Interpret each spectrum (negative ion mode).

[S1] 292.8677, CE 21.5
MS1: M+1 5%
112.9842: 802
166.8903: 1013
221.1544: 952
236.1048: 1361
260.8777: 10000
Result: Likely inorganic or metal-containing ion. Estimated probability 0.80. Retention 31.4 min.

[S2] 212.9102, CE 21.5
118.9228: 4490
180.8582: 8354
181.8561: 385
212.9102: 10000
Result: Likely inorganic or metal-containing ion. Estimated probability 0.80. Retention 31.4 min.

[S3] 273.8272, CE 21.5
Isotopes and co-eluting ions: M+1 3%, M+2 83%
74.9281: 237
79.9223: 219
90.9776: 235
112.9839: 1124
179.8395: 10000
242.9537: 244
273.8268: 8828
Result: Likely inorganic or metal-containing ion. Estimated probability 0.65. Retention 31.4 min.

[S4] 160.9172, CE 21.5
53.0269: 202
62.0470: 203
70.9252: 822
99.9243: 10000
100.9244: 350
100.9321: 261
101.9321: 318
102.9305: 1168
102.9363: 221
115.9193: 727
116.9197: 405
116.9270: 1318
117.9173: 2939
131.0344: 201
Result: Likely inorganic or metal-containing ion. Estimated probability 0.80. The spectrum may be mixed. Retention 31.4 min.

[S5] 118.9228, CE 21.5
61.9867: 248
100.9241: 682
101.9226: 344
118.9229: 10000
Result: Likely inorganic or metal-containing ion. A better scan would help confirm this. Estimated probability 0.78. The spectrum may be mixed. Retention 31.4 min.

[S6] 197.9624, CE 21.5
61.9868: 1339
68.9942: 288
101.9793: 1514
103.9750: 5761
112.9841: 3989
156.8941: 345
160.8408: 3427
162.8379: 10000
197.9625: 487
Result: Likely inorganic or metal-containing ion. Estimated probability 0.80. The spectrum may be mixed. Retention 31.4 min.

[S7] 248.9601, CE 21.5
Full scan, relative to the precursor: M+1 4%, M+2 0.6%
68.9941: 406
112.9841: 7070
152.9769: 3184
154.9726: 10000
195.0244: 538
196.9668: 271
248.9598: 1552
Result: Likely inorganic or metal-containing ion. Estimated probability 0.80. Retention 31.4 min.

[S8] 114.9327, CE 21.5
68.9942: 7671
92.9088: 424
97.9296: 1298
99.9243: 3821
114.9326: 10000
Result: Likely inorganic or metal-containing ion. A better scan would help confirm this. Estimated probability 0.78. The spectrum may be mixed. Retention 31.4 min.

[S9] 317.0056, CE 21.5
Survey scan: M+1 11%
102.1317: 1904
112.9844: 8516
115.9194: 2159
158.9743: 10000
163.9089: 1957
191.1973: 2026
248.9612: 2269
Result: Likely inorganic or metal-containing ion. Estimated probability 0.80. Retention 31.4 min.

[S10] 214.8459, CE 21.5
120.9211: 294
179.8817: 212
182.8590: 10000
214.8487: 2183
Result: Likely inorganic or metal-containing ion. A better scan would help confirm this. Estimated probability 0.78. The spectrum may be mixed. Retention 31.4 min.

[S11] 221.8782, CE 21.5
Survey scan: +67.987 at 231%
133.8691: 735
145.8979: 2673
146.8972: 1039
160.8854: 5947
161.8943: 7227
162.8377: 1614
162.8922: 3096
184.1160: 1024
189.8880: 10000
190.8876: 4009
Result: Likely inorganic or metal-containing ion. Estimated probability 0.80. Retention 31.4 min.

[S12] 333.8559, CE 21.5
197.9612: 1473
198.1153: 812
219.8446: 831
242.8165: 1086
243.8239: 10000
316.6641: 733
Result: Likely inorganic or metal-containing ion. A better scan would help confirm this. Estimated probability 0.78. Retention 31.4 min.

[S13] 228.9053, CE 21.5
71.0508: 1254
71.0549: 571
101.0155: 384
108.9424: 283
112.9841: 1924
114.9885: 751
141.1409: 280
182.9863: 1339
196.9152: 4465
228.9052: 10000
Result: Likely inorganic or metal-containing ion. Estimated probability 0.80. Retention 31.4 min.

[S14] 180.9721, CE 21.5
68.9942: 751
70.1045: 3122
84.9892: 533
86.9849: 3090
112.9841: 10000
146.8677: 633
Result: Likely inorganic or metal-containing ion. Estimated probability 0.80. The spectrum may be mixed. Retention 31.4 min.

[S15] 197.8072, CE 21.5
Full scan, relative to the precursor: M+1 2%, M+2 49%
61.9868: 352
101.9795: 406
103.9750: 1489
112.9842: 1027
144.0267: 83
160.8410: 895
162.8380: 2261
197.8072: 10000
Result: Likely inorganic or metal-containing ion. Estimated probability 0.80. Retention 31.4 min.

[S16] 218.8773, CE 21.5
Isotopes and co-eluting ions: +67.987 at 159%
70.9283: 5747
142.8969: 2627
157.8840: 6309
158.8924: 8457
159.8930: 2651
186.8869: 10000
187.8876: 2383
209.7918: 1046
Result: Likely inorganic or metal-containing ion. Estimated probability 0.80. Retention 31.4 min.

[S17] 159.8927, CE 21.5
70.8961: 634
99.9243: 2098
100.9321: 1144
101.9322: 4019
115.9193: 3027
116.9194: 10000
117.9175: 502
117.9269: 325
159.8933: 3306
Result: Likely inorganic or metal-containing ion. Estimated probability 0.80. The spectrum may be mixed. Retention 31.4 min.

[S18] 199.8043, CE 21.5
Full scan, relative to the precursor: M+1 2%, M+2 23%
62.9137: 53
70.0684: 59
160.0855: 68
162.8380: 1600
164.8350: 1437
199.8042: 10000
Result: Likely inorganic or metal-containing ion. A better scan would help confirm this. Estimated probability 0.78. Retention 31.4 min.

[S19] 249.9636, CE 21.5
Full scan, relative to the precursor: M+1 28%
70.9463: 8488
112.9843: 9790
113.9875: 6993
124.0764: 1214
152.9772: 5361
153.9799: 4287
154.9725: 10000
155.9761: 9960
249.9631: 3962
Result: Likely inorganic or metal-containing ion. Estimated probability 0.80. Retention 31.4 min.

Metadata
Species: Solanum lycopersicum
Instrument: Thermo Q Exactive Plus Orbitrap
Sample: treatment: hypoxia (48 h waterlogging); method: C30 reversed phase, negative mode; extract: isopropanol/chloroform/methanol lipid extraction; strain: Moneymaker; material: roots
Title: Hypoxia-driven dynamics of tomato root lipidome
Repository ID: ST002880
